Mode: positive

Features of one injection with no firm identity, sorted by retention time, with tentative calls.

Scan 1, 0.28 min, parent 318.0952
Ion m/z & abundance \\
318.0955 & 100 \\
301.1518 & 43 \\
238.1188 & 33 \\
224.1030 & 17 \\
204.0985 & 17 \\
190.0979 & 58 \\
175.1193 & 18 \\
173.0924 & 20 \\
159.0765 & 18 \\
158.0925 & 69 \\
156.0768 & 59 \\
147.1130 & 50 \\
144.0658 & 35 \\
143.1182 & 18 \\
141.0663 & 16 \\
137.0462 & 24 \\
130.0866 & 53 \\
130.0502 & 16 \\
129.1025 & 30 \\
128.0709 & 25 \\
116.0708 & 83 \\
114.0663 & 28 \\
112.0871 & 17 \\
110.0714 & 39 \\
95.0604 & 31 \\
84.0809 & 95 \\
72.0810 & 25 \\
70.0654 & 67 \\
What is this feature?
Fragments with one fitting formula: 173.0924 C7H13N2O3+, 159.0765 C6H11N2O3+, 158.0925 C6H12N3O2+, 156.0768 C6H10N3O2+, 147.1130 C6H15N2O2+, 144.0658 C6H10NO3+, 143.1182 C7H15N2O+, 141.0663 C6H9N2O2+, 137.0462 C5H5N4O+, 130.0866 C6H12NO2+, 130.0502 C5H8NO3+, 129.1025 C6H13N2O+, 128.0709 C6H10NO2+, 116.0708 C5H10NO2+, 114.0663 C4H8N3O+, 112.0871 C5H10N3+, 110.0714 C5H8N3+, 95.0604 C5H7N2+, 84.0809 C5H10N+, 72.0810 C4H10N+, 70.0654 C4H8N+. Commonly read as 110.0714 (histidine immonium), 84.0809 (lysine or pipecolate immonium), 70.0654 (proline immonium), though other structures fit. Formula: undetermined. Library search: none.

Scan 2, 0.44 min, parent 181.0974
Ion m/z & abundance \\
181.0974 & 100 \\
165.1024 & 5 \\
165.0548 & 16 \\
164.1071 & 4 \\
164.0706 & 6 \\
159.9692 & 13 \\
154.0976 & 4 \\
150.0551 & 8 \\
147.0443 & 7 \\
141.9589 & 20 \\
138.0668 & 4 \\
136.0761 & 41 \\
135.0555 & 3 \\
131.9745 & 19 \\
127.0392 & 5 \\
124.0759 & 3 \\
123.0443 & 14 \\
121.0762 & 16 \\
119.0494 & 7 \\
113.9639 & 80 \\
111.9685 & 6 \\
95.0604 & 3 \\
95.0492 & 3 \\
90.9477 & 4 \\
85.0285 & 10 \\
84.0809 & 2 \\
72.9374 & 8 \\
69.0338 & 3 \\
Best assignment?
Best ion formula, uncertain: C9H13N2O2+.

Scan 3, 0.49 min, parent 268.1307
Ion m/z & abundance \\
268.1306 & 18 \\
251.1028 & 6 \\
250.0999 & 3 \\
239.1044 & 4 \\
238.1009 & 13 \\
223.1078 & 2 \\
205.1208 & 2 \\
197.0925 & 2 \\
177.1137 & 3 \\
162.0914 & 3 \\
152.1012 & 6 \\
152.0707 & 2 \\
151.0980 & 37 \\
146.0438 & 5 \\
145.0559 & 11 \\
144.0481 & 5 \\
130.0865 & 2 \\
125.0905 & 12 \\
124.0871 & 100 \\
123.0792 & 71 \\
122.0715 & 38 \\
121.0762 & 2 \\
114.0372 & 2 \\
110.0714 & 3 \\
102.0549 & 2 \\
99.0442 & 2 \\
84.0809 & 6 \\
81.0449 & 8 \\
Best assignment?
Best ion formula, uncertain: C12H18N3O4+.
Fragment ions: 81.0449 C4H5N2+ | 84.0809 C5H10N+ | 122.0715 C6H8N3+ | 123.0792 C6H9N3+• | 124.0871 C6H10N3+ | 251.1028 C12H15N2O4+ | 268.1306 precursor

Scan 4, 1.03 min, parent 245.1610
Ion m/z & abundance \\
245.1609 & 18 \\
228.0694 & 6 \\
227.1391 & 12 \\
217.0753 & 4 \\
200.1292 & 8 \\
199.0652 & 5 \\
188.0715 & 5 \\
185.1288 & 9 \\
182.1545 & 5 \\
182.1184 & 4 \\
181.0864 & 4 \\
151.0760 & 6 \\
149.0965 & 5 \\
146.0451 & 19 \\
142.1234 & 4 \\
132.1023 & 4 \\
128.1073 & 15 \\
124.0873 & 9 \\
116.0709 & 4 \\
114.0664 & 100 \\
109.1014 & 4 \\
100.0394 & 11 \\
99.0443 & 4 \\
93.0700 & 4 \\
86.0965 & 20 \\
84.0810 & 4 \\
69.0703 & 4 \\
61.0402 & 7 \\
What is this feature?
Likely formula C10H20N4O3 ([M+H]+, ion C10H21N4O3+). A better scan would help confirm this.
Fragment ions: 84.0810 C5H10N+ | 86.0965 C5H12N+ | 93.0700 C7H9+ | 99.0443 C5H7O2+ | 100.0394 C4H6NO2+ | 114.0664 C4H8N3O+ | 124.0873 C6H10N3+ | 128.1073 C7H14NO+ | 185.1288 C9H17N2O2+ | 245.1609 precursor

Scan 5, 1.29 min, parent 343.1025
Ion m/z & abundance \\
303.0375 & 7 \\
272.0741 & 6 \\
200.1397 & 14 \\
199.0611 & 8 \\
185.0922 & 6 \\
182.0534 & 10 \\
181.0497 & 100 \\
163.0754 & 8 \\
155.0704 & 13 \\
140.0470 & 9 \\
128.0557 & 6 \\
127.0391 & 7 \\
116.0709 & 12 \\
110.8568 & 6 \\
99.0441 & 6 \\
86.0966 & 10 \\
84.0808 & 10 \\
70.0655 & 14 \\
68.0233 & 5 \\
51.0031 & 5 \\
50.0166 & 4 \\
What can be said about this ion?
Losses from the precursor: C6H10O5 to 181.0497. Fragments with one fitting formula: 155.0704 C8H11O3+, 127.0391 C6H7O3+, 116.0709 C5H10NO2+, 99.0441 C5H7O2+, 86.0966 C5H12N+, 84.0808 C5H10N+, 70.0655 C4H8N+. Formula: undetermined. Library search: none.

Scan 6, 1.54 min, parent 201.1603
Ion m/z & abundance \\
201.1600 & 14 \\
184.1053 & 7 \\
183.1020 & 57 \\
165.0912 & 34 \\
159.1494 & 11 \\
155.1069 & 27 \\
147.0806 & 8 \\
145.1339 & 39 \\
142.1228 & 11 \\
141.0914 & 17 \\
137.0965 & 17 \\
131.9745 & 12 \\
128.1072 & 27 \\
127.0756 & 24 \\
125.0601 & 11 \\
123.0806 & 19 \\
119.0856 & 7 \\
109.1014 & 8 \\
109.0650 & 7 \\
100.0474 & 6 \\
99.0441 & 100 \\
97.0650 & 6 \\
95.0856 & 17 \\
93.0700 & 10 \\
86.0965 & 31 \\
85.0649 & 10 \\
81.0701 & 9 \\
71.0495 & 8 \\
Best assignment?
Tentatively N,n'-diacetyl-1,6-diaminohexane, CC(=O)NCCCCCCNC(C)=O or a related isomer (C10H20N2O2, [M+H]+).
Fragment ions: 71.0495 C4H7O+ | 81.0701 C6H9+ | 85.0649 C5H9O+ | 86.0965 C5H12N+ | 93.0700 C7H9+ | 95.0856 C7H11+ | 97.0650 C6H9O+ | 99.0441 C5H7O2+ | 109.0650 C7H9O+ | 109.1014 C8H13+ | 119.0856 C9H11+ | 123.0806 C8H11O+ | 127.0756 C7H11O2+ | 128.1072 C7H14NO+ | 137.0965 C9H13O+ | 141.0914 C8H13O2+ | 142.1228 C8H16NO+ | 145.1339 C7H17N2O+ | 155.1069 C9H15O2+ | 159.1494 C8H19N2O+ | 201.1600 precursor

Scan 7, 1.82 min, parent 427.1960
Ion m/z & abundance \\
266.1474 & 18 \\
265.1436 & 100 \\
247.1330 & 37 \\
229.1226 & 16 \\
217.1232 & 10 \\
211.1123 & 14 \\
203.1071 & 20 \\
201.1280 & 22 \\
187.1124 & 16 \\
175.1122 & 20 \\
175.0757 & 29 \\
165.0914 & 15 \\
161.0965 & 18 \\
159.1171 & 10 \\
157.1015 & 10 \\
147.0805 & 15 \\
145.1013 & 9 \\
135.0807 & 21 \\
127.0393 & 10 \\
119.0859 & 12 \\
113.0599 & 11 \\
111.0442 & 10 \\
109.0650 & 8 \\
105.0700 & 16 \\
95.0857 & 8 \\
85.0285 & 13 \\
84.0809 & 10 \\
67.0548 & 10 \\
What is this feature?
Likely formula C21H30O9 ([M+H]+, ion C21H31O9+).
Fragment ions: 67.0548 C5H7+ | 85.0285 C4H5O2+ | 95.0857 C7H11+ | 105.0700 C8H9+ | 109.0650 C7H9O+ | 111.0442 C6H7O2+ | 113.0599 C6H9O2+ | 119.0859 C9H11+ | 127.0393 C6H7O3+ | 135.0807 C9H11O+ | 145.1013 C11H13+ | 147.0805 C10H11O+ | 157.1015 C12H13+ | 159.1171 C12H15+ | 161.0965 C11H13O+ | 165.0914 C10H13O2+ | 175.0757 C11H11O2+ | 175.1122 C12H15O+ | 187.1124 C13H15O+ | 201.1280 C14H17O+ | 203.1071 C13H15O2+ | 211.1123 C15H15O+ | 217.1232 C14H17O2+ | 229.1226 C15H17O2+ | 247.1330 C15H19O3+ | 265.1436 C15H21O4+

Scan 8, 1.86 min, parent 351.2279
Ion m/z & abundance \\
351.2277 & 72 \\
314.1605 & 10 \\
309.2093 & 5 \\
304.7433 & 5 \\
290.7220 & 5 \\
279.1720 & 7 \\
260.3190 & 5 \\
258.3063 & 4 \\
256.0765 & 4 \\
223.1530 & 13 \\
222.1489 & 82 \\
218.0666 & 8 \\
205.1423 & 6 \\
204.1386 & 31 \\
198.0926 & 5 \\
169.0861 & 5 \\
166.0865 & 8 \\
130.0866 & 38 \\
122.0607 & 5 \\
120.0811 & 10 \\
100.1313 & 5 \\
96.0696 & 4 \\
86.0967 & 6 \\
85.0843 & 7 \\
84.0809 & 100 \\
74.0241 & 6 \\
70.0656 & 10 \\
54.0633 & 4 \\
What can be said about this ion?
Ranked ion formulas (unconfirmed): C19H31N2O4+ 0.63. The first would be C19H30N2O4 as [M+H]+. Assuming C19H31N2O4+: assigned ions: 222.1489 C13H20NO2+, 204.1386 C13H18NO+, 169.0861 C9H13O3+, 166.0865 C9H12NO2+, 130.0866 C6H12NO2+, 122.0607 C7H8NO+, 120.0811 C8H10N+, 86.0967 C5H12N+, 84.0809 C5H10N+, 74.0241 C2H4NO2+, 70.0656 C4H8N+. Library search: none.
